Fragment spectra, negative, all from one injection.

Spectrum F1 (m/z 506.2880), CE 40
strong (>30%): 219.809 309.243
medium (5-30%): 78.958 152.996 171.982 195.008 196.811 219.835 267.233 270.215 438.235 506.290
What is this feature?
C24H45NO8P-; most likely C24H46NO8P as [M-H]-. No structure assigned. The spectrum may be mixed. Retention time: 447 s.
Chance of each structure for C24H46NO8P [M-H]-: CCCCCCCC=CCCCCCCCC(=O)OCC(O)COP(=O)(O)OCCNC(C)=O 0.22 | CCCCCCCC=CCCCCCCCC(=O)NCCOP(=O)(O)OCC(O)COC(C)=O 0.06 | CCCC=CCCCCCCCC(=O)NCCOP(=O)(O)OCC(O)COC(=O)CCCCC 0.05 | not listed 0.67
Annotated peaks: 78.958 O3P- | 152.996 C3H6O5P- | 267.233 C17H31O2- | 309.243 C19H33O3- | 506.290 precursor

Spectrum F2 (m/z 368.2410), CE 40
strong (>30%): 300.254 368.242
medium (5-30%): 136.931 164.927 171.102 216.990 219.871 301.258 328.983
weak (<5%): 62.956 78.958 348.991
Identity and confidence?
Ranked ion formulas (unconfirmed): C20H34NO5-, score 0.15. Retention time: 447 s.

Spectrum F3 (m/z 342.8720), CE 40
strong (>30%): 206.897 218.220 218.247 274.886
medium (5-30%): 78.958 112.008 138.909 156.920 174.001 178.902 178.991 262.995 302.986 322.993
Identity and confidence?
Reads as inorganic or metal-containing ion. The spectrum may be mixed. Retention time: 447 s.

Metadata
Sample origin: Edwardsiella tarda
Instrument: Agilent 6470A
Preparation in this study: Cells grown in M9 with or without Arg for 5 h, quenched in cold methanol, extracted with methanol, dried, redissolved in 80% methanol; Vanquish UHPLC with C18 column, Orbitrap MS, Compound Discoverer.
Material: Bacterial cells
Treatment: control (no arginine)
Strain: ATCC 15947
Time: 5 h
Medium: M9 minimal medium
Data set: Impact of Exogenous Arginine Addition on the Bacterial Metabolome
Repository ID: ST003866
